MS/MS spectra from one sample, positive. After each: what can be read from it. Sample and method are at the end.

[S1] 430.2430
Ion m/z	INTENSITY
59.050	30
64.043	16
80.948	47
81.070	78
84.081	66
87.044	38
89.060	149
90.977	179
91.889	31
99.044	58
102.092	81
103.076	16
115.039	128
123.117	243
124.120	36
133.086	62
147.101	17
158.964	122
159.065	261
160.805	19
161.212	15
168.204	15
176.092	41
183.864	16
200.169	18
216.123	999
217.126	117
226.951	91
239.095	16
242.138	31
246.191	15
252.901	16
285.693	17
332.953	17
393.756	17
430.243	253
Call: Likely COC(=O)CCC(=O)OCCN1C(C)(C)CC(OC(=O)CCC(=O)OC)CC1(C)C (C21H35NO8, [M+H]+). It comes off at 2.9 min.
Structure candidates for C21H35NO8 [M+H]+, most likely first: 0.75 COC(=O)CCC(=O)OCCN1C(C)(C)CC(OC(=O)CCC(=O)OC)CC1(C)C | 0.25 other
Fragment ions: 430.243: C21H36NO8+ (precursor) | 216.123: C10H18NO4+ | 176.092: C7H14NO4+ | 159.065: C7H11O4+ (piece *CCOC(=O)CCC(=O)OC) | 133.086: C6H13O3+ | 123.117: C9H15+ | 115.039: C5H7O3+ (piece *C(=O)CCC(=O)OC) | 102.092: C5H12NO+ | 99.044: C5H7O2+ | 89.060: C4H9O2+ (piece *CCC(=O)OC) | 84.081: C5H10N+ tetrahydropyridinium (piperidine type) | 81.070: C6H9+

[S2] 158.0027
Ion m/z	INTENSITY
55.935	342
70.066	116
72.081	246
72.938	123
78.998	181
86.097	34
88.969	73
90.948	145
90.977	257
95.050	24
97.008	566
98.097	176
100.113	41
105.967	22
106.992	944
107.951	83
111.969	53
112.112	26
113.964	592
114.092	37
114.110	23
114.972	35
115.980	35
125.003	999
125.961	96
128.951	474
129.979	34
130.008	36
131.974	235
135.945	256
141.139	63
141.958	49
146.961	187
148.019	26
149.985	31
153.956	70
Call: No formula scored well. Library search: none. It comes off at 2.9 min.

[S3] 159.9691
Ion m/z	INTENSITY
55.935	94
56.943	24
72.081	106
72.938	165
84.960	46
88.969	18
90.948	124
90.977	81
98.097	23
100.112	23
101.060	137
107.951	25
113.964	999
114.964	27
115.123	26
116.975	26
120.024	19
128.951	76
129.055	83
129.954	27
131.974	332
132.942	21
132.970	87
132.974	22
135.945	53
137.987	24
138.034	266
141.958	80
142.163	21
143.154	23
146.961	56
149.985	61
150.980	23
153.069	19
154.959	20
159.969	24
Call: Likely inorganic or metal-containing ion. It comes off at 2.8 min.

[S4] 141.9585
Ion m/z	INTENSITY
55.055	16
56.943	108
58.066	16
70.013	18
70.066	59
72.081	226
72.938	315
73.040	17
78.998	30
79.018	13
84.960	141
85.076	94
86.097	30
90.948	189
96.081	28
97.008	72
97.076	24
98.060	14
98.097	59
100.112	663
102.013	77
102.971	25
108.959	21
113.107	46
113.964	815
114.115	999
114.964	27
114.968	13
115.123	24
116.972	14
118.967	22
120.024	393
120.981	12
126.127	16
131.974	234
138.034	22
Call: Likely inorganic or metal-containing ion. It comes off at 2.9 min.

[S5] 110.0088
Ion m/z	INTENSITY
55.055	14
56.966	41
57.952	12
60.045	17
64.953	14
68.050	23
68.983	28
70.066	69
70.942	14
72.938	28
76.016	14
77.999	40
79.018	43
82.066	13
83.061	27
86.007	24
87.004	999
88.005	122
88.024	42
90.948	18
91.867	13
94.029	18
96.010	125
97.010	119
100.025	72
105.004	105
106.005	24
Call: Likely magnesium adduct ion: MgC3H4NO2+. It comes off at 2.8 min.

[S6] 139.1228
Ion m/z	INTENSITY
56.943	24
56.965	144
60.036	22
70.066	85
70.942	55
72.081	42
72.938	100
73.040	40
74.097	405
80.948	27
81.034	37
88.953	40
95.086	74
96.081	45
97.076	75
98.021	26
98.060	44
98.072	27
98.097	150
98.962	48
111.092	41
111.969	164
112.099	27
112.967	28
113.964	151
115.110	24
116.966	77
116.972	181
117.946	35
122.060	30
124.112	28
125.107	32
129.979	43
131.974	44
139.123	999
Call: Best ion formula, uncertain: C8H15N2+. The call may need more than this one scan. It comes off at 2.9 min.

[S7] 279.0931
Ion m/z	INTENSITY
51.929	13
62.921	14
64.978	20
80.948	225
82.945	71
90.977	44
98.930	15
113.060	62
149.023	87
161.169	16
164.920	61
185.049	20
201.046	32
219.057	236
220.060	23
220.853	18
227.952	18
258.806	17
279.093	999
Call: Composition C18H16OP+; not identified further. This scan alone may not settle the call. It comes off at 2.9 min.

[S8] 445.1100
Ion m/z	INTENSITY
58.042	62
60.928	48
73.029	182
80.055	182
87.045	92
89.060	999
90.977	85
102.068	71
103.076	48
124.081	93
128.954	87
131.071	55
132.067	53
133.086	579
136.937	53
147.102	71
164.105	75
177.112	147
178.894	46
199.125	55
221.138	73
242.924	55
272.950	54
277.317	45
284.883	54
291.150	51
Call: Best ion formula, uncertain: C20H22NaO10+. It comes off at 3.0 min.
Fragment ions: 177.112: C8H17O4+ | 147.102: C7H15O3+ | 133.086: C6H13O3+ | 131.071: C6H11O3+ | 103.076: C5H11O2+ | 89.060: C4H9O2+ | 87.045: C4H7O2+ | 73.029: C3H5O2+

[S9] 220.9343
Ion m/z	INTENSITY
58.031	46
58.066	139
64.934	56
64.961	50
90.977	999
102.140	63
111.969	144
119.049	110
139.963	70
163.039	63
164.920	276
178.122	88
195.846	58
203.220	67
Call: Likely inorganic or metal-containing ion. It comes off at 3.0 min.

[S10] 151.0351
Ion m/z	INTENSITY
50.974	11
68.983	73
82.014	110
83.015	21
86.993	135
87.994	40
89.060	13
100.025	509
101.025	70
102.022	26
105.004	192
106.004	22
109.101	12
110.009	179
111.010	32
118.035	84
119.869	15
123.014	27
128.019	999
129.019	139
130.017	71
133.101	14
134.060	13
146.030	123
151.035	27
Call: Likely magnesium adduct ion: MgC5H7N2O2+. It comes off at 2.8 min.

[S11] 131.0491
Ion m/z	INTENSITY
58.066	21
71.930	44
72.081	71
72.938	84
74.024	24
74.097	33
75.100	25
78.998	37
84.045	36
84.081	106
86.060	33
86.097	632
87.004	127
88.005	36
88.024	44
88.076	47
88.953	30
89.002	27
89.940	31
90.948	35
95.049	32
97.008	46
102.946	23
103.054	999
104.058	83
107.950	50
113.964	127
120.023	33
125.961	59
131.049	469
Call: Losses from the precursor: CO to 103.054. Small ions: 103.054 C8H7+, 84.081 C5H10N+. No formula scored well. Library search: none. It comes off at 2.9 min.

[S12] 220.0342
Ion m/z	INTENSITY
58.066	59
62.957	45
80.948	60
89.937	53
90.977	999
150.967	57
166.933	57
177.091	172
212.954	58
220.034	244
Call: Likely inorganic or metal-containing ion. It comes off at 3.0 min.

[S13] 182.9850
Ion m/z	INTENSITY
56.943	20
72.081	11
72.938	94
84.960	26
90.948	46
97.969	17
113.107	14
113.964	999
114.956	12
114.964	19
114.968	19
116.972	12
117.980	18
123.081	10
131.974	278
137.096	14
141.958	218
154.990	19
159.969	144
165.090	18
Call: Likely inorganic or metal-containing ion. It comes off at 2.8 min.

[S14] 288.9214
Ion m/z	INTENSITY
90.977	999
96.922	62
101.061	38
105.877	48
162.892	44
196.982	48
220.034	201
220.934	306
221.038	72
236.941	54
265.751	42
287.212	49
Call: Likely inorganic or metal-containing ion. It comes off at 3.0 min.

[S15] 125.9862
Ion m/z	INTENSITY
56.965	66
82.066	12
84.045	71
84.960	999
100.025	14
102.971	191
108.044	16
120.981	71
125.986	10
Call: Likely calcium adduct ion: CaC3H4NO2+. It comes off at 2.9 min.

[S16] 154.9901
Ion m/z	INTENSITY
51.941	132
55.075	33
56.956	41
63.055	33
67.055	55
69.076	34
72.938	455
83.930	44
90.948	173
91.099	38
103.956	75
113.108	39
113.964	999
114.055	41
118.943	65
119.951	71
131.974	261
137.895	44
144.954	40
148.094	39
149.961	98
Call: Likely inorganic or metal-containing ion. It comes off at 2.8 min.

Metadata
Organism or sample type: Homo sapiens
Mass spectrometer: Q Exactive
Study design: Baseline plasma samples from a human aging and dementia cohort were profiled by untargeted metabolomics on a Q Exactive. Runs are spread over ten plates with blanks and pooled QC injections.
Material: blood plasma
Title: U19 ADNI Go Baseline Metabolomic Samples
Tags: plasma
